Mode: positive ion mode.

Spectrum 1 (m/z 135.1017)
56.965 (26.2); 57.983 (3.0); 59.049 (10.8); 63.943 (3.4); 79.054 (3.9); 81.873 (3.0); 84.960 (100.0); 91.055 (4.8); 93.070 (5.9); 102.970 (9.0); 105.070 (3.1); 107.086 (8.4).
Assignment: Ion formula probably C6H15O3+. Much of the strong signal is not assigned to this ion. The spectrum may be mixed. Eluted at 6.1 min. CE 35.

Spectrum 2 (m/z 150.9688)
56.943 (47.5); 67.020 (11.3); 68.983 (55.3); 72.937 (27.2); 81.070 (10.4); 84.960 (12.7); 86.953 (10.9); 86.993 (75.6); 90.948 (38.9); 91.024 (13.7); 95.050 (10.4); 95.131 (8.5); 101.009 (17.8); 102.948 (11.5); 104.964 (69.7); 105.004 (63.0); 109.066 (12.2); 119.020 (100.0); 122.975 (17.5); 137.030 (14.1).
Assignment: Likely iron adduct ion: FeC2H7O4+. Confidence 0.97. Eluted at 6.2 min. CE 35.

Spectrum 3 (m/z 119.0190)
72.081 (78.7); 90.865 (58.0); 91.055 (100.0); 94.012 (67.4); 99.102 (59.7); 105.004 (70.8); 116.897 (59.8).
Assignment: Likely magnesium adduct ion: MgC2H7O4+. This scan alone may not settle the call. Confidence 0.73. The spectrum may be mixed. Eluted at 6.2 min. CE 35.

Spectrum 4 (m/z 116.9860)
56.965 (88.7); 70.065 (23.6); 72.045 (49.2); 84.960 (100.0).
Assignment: Likely inorganic or metal-containing ion. This scan alone may not settle the call. Confidence 0.78. Eluted at 6.2 min. CE 35.

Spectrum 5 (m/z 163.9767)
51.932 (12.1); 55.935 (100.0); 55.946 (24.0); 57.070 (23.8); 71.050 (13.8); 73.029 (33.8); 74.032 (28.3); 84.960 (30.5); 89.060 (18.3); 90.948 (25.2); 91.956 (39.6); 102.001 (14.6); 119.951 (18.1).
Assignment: Likely inorganic or metal-containing ion. Confidence 0.80. Eluted at 6.1 min. CE 35.

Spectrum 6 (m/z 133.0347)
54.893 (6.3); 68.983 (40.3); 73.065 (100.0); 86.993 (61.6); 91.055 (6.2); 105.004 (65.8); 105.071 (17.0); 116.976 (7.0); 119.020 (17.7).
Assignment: Likely magnesium adduct ion: MgC3H9O4+. Confidence 0.97. The spectrum may be mixed. Eluted at 6.2 min. CE 35.

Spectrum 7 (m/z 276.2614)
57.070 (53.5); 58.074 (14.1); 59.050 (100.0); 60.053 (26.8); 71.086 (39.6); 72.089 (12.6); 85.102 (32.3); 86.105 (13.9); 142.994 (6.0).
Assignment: Likely formula C16H34O3 ([M+H]+, ion C16H35O3+). What was isolated is the M+1 isotope of that ion. Confidence 0.92. Eluted at 6.1 min. CE 35.

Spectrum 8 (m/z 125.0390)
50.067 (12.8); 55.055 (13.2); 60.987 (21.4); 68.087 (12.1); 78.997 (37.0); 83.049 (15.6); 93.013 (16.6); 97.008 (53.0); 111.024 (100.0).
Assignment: Likely aluminium adduct ion: AlC2H10O4+. Confidence 0.86. Eluted at 6.2 min. CE 35.

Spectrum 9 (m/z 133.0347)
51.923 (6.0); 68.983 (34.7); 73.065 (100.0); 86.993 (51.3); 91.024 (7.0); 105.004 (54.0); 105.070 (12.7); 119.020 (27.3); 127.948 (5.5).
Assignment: Likely magnesium adduct ion: MgC3H9O4+. Confidence 0.97. The spectrum may be mixed. Eluted at 6.1 min. CE 35.

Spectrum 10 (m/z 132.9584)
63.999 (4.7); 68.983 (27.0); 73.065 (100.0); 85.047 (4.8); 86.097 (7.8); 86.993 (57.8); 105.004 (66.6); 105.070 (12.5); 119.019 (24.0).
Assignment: No formula scored well. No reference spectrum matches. Eluted at 6.1 min. CE 35.

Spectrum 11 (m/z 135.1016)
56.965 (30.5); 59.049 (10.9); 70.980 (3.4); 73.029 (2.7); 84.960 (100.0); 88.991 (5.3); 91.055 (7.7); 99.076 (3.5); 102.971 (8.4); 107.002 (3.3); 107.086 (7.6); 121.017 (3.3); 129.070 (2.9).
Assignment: Ion formula probably C6H15O3+. Much of the strong signal is not assigned to this ion. The spectrum may be mixed. Eluted at 6.2 min. CE 35.

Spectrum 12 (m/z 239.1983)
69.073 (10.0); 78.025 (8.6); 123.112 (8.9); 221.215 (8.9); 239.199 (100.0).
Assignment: Ion formula probably C13H28NaO2+. Another ion of the same compound would help confirm this. Eluted at 6.1 min. CE 35.

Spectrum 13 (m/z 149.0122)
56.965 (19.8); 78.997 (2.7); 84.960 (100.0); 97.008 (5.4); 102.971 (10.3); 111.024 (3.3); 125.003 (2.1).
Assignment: Likely calcium adduct ion: CaC3H9O4+. Confidence 0.96. The spectrum may be mixed. Eluted at 6.2 min. CE 35.

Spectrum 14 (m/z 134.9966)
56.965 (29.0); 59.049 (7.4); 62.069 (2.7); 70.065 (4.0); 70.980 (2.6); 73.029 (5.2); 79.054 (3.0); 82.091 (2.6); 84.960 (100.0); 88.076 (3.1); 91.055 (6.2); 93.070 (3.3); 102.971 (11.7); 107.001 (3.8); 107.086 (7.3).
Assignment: Likely calcium adduct ion: CaC2H7O4+. Confidence 0.78. The spectrum may be mixed. Eluted at 6.1 min. CE 35.

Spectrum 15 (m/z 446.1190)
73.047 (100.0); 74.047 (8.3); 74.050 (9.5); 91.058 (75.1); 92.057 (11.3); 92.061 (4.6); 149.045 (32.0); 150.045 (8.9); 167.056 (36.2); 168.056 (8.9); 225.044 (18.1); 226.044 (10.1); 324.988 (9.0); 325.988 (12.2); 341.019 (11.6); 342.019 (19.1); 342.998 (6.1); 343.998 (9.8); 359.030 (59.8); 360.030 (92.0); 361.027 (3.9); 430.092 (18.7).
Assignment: Likely siloxane background ion. Confidence 0.95. Eluted at 6.2 min. CE 35.

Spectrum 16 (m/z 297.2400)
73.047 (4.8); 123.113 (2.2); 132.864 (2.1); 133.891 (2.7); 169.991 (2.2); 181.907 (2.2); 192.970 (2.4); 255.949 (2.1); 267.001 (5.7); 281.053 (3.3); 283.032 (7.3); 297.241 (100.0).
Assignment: Composition C16H34NaO3+; not identified further. Another ion of the same compound would help confirm this. Eluted at 6.2 min. CE 35.

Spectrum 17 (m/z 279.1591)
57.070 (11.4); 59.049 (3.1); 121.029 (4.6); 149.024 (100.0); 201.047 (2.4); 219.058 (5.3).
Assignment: [M+H]+ of C16H22O4; probably Dibutyl phthalate, CCCCOC(=O)c1ccccc1C(=O)OCCCC or a near isomer. Class: Benzene and substituted derivatives. Confidence 0.82. Eluted at 6.2 min. CE 35.
Structure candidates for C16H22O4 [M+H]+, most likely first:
- 0.82 Dibutyl phthalate, CCCCOC(=O)c1ccccc1C(=O)OCCCC
- 0.06 Diisobutyl phthalate, CC(C)COC(=O)c1ccccc1C(=O)OCC(C)C
- 0.12 none of these
Fragment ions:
- 57.070 = C4H9+
- 121.029 = C7H5O2+
- 149.024 = C8H5O3+

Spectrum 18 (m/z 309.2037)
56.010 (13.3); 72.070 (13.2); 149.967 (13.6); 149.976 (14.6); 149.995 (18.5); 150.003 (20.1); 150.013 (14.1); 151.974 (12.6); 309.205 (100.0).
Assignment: Composition C16H30NaO4+; not identified further. Another ion of the same compound would help confirm this. Eluted at 6.2 min. CE 35.

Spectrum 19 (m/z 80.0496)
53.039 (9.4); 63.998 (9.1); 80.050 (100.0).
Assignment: Ion formula probably C5H6N+. Confidence 0.87. Eluted at 6.2 min. CE 35.
Fragment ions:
- 53.039 = C4H5+ (loss of HCN)
- 80.050 = precursor

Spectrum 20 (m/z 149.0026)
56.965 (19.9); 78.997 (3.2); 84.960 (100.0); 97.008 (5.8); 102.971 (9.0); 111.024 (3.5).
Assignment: Likely calcium adduct ion: CaC5H5N2O+. Confidence 0.70. Eluted at 6.2 min. CE 35.

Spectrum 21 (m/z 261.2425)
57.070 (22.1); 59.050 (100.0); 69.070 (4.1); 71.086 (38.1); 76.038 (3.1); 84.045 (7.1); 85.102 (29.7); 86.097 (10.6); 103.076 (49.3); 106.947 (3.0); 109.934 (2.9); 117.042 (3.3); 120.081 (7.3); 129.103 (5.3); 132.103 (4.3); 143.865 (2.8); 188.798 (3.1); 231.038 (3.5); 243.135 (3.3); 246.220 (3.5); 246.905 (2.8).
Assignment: Fragments with one fitting formula: 103.076 C5H11O2+, 85.102 C6H13+, 71.086 C5H11+, 59.050 C3H7O+, 57.070 C4H9+. No formula scored well. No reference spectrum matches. Eluted at 6.2 min. CE 35.

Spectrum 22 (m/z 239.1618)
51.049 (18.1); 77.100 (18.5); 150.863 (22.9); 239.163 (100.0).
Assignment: Likely siloxane background ion. This scan alone may not settle the call. Confidence 0.93. The spectrum may be mixed. Eluted at 6.2 min. CE 35.

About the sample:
Organism or sample type: Vibrio cholerae
Mass spectrometer: Thermo Fusion Orbitrap
Material: bacterial cells
Method: rp pos
Strain: N16961 background
Data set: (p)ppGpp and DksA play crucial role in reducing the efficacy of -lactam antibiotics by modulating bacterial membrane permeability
